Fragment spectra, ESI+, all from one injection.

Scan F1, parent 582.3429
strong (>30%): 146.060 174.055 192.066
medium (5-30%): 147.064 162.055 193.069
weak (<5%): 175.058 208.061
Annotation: Ion formula probably C34H48NO7+. This scan alone may not settle the call. Estimated probability 0.86. Eluted at 279 s.
Peaks:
208.061 = C10H10NO4+
192.066 = C10H10NO3+
174.055 = C10H8NO2+
162.055 = C9H8NO2+
146.060 = C9H8NO+

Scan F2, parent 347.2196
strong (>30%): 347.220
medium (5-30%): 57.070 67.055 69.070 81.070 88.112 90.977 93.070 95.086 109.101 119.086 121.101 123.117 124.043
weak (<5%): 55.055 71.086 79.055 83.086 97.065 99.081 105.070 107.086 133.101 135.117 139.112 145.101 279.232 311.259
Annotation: Ion formula probably C19H32NaO4+. Estimated probability 0.54. Eluted at 351 s.
Peaks:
347.220 = C19H32NaO4+ precursor
279.232 = C18H31O2+ (CHNaO2 lost)
145.101 = C11H13+
139.112 = C9H15O+
123.117 = C9H15+
119.086 = C9H11+
109.101 = C8H13+
107.086 = C8H11+
105.070 = C8H9+
99.081 = C6H11O+
97.065 = C6H9O+
95.086 = C7H11+
93.070 = C7H9+
83.086 = C6H11+
81.070 = C6H9+
79.055 = C6H7+
71.086 = C5H11+
69.070 = C5H9+
67.055 = C5H7+
57.070 = C4H9+
55.055 = C4H7+

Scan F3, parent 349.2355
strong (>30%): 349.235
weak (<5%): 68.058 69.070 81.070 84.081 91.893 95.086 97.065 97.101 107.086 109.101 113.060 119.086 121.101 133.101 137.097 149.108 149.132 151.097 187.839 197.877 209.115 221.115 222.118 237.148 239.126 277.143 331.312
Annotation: By mass alone: 151.097 C6H15O4+, 149.132 C11H17+, 149.108 C9H13N2+, 137.097 C9H13O+, 119.086 C9H11+, 113.060 C6H9O2+, 109.101 C8H13+, 107.086 C8H11+, 97.101 C7H13+, 97.065 C6H9O+, 95.086 C7H11+, 84.081 C5H10N+, 81.070 C6H9+, 69.070 C5H9+. Commonly read as 84.081 (lysine or pipecolate immonium), though other structures fit. Eluted at 319 s.

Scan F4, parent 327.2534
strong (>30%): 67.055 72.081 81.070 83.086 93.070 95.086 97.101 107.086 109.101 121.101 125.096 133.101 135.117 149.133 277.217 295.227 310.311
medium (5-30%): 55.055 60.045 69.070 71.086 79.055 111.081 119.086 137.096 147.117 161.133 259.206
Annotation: Likely formula C19H34O4 ([M+H]+, ion C19H35O4+). Estimated probability 0.95. Eluted at 297 s.
Peaks:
295.227 = C18H31O3+ (CH4O lost)
277.217 = C18H29O2+ (CH6O2 lost)
259.206 = C18H27O+ (CH8O3 lost)
161.133 = C12H17+
149.133 = C11H17+
147.117 = C11H15+
137.096 = C9H13O+
125.096 = C8H13O+
119.086 = C9H11+
111.081 = C7H11O+
109.101 = C8H13+
107.086 = C8H11+
97.101 = C7H13+
95.086 = C7H11+
93.070 = C7H9+
83.086 = C6H11+
81.070 = C6H9+
79.055 = C6H7+
71.086 = C5H11+
69.070 = C5H9+
67.055 = C5H7+
55.055 = C4H7+

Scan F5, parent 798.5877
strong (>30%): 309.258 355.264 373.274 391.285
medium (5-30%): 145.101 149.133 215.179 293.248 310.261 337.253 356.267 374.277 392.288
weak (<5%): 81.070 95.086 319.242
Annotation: [2M+NH4]+ of C24H38O4; probably 12-Ketolithocholic acid, CC(CCC(=O)O)C1CCC2C3CCC4CC(O)CCC4(C)C3CC(=O)C12C or a near isomer. Class: Steroids and steroid derivatives. This ion alone may not settle the call. Estimated probability 0.75. Eluted at 272 s.
Peaks:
391.285 = C24H39O4+
373.274 = C24H37O3+
355.264 = C24H35O2+
337.253 = C24H33O+
319.242 = C24H31+
309.258 = C23H33+
293.248 = C19H33O2+
215.179 = C16H23+
149.133 = C11H17+
145.101 = C11H13+
95.086 = C7H11+
81.070 = C6H9+

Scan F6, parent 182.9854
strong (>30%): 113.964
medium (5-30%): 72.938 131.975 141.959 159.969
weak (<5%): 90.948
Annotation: Likely inorganic or metal-containing ion. Estimated probability 0.80. Eluted at 322 s.

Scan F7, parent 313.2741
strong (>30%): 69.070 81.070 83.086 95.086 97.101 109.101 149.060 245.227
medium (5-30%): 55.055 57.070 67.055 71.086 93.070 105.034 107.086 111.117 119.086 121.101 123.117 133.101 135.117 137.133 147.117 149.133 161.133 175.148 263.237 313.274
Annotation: Ion formula C19H37O3+; adduct and structure open. Estimated probability 1.00. Eluted at 314 s.
Peaks:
313.274 = C19H37O3+ precursor
263.237 = C18H31O+ (CH6O2 lost)
245.227 = C18H29+ (CH8O3 lost)
161.133 = C12H17+
149.133 = C11H17+
147.117 = C11H15+
137.133 = C10H17+
123.117 = C9H15+
119.086 = C9H11+
111.117 = C8H15+
109.101 = C8H13+
107.086 = C8H11+
97.101 = C7H13+
95.086 = C7H11+
93.070 = C7H9+
83.086 = C6H11+
81.070 = C6H9+
71.086 = C5H11+
69.070 = C5H9+
67.055 = C5H7+
57.070 = C4H9+
55.055 = C4H7+

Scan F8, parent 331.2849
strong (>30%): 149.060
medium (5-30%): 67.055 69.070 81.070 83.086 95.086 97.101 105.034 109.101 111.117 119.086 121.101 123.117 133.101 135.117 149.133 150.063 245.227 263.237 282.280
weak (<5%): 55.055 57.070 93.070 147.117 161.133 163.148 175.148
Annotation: Likely formula C19H38O4 ([M+H]+, ion C19H39O4+). Estimated probability 0.99. Eluted at 315 s.
Structure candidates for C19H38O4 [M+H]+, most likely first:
0.14 methyl 9,18-dihydroxyoctadecanoate, COC(=O)CCCCCCCC(O)CCCCCCCCCO
0.13 methyl 10,18-dihydroxyoctadecanoate, COC(=O)CCCCCCCCC(O)CCCCCCCCO
0.04 methyl 9,10-dihydroxyoctadecanoate, CCCCCCCCC(O)C(O)CCCCCCCC(=O)OC
0.69 other
Peaks:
263.237 = C18H31O+ (CH8O3 lost)
245.227 = C18H29+ (CH10O4 lost)
175.148 = C13H19+
163.148 = C12H19+
161.133 = C12H17+
149.133 = C11H17+
147.117 = C11H15+
123.117 = C9H15+
119.086 = C9H11+
111.117 = C8H15+
109.101 = C8H13+
97.101 = C7H13+
95.086 = C7H11+
93.070 = C7H9+
83.086 = C6H11+
81.070 = C6H9+
69.070 = C5H9+
67.055 = C5H7+
57.070 = C4H9+
55.055 = C4H7+

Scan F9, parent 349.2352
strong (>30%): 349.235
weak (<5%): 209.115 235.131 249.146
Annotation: Ion formula C19H34NaO4+; adduct and structure open. This scan alone may not settle the call. Estimated probability 0.95. Eluted at 329 s.
Peaks:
349.235 = C19H34NaO4+ precursor
249.146 = C13H22NaO3+
235.131 = C12H20NaO3+
209.115 = C10H18NaO3+

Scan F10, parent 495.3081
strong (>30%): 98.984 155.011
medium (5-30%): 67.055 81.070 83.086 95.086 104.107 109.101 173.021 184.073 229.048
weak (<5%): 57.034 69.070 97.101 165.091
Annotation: Likely formula C24H47O8P ([M+H]+, ion C24H48O8P+). Estimated probability 0.97. Eluted at 347 s.
Peaks:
229.048 = C6H14O7P+
184.073 = C9H12O4+•
173.021 = C3H10O6P+
165.091 = C10H13O2+
155.011 = C3H8O5P+
109.101 = C8H13+
98.984 = H4O4P+
97.101 = C7H13+
95.086 = C7H11+
83.086 = C6H11+
81.070 = C6H9+
69.070 = C5H9+
67.055 = C5H7+
57.034 = C3H5O+

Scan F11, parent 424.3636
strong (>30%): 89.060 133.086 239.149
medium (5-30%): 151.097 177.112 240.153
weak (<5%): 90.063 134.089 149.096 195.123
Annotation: [M+NH4]+ of C22H46O6; probably Laureth-5, CCCCCCCCCCCCOCCOCCOCCOCCOCCO or a near isomer. Estimated probability 0.78. Eluted at 349 s.
Structure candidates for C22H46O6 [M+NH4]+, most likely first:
0.49 Laureth-5, CCCCCCCCCCCCOCCOCCOCCOCCOCCO
0.17 CCCCCCCCCCC(C)OCCOCCOCCOCCOCCO
0.09 CCCCCCCCCC(CC)OCCOCCOCCOCCOCCO
0.04 CCCCCCCC(CCCC)OCCOCCOCCOCCOCCO
0.21 other
Peaks:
239.149 = C10H23O6+
195.123 = C8H19O5+
151.097 = C6H15O4+
149.096 = C10H13O+

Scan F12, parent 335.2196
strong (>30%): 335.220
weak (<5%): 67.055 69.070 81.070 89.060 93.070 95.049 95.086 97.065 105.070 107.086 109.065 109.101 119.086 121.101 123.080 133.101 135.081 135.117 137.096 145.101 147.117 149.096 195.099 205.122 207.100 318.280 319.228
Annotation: Ion formula probably C18H32NaO4+. This scan alone may not settle the call. Estimated probability 0.69. Eluted at 274 s.
Peaks:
335.220 = C18H32NaO4+ precursor
207.100 = C10H16NaO3+
195.099 = C9H16NaO3+
149.096 = C10H13O+
147.117 = C11H15+
145.101 = C11H13+
137.096 = C9H13O+
135.081 = C9H11O+
123.080 = C8H11O+
119.086 = C9H11+
109.101 = C8H13+
109.065 = C7H9O+
107.086 = C8H11+
105.070 = C8H9+
97.065 = C6H9O+
95.086 = C7H11+
95.049 = C6H7O+
93.070 = C7H9+
81.070 = C6H9+
69.070 = C5H9+
67.055 = C5H7+

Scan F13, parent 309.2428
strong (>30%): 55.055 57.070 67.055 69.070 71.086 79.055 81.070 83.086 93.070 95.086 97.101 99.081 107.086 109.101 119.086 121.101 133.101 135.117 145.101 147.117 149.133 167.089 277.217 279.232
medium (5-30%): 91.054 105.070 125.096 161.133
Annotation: Tentatively the lipid FA 18:3;O methyl ester (C19H32O3, [M+H]+). Estimated probability 0.62. Eluted at 316 s.
Peaks:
279.232 = C18H31O2+ (CH2O lost)
277.217 = C18H29O2+ (CH4O lost)
161.133 = C12H17+
149.133 = C11H17+
147.117 = C11H15+
145.101 = C11H13+
125.096 = C8H13O+
119.086 = C9H11+
109.101 = C8H13+
107.086 = C8H11+
105.070 = C8H9+
99.081 = C6H11O+
97.101 = C7H13+
95.086 = C7H11+
93.070 = C7H9+
91.054 = C7H7+
83.086 = C6H11+
81.070 = C6H9+
79.055 = C6H7+
71.086 = C5H11+
69.070 = C5H9+
67.055 = C5H7+
57.070 = C4H9+
55.055 = C4H7+

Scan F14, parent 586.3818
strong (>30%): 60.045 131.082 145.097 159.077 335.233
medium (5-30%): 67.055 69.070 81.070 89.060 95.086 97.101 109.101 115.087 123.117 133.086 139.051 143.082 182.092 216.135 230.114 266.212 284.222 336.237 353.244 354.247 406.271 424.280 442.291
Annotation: Ion formula probably C27H56NO12+. The call may need more than this one scan. Eluted at 269 s.

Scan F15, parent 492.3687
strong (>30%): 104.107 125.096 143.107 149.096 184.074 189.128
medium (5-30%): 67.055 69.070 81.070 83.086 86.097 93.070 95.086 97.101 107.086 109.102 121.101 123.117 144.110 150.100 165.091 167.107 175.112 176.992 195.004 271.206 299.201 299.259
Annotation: By mass alone: 167.107 C10H15O2+, 149.096 C10H13O+, 143.107 C8H15O2+, 125.096 C8H13O+, 123.117 C9H15+, 109.102 C8H13+, 107.086 C8H11+, 104.107 C5H14NO+, 97.101 C7H13+, 95.086 C7H11+, 93.070 C7H9+, 86.097 C5H12N+, 83.086 C6H11+, 81.070 C6H9+, 69.070 C5H9+, 67.055 C5H7+. Commonly read as 104.107 (choline), though other structures fit. Eluted at 294 s.

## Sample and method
Source: Mus musculus
MS platform: Q Exactive
Study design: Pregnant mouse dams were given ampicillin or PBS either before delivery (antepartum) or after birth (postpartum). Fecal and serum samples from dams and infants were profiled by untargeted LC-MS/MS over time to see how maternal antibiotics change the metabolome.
Sample: method: C18 positive mode DDA Q Exactive; material: feces
Study: Maternal Infant Mouse Antibiotics
Tags: antibiotics, milk
Repository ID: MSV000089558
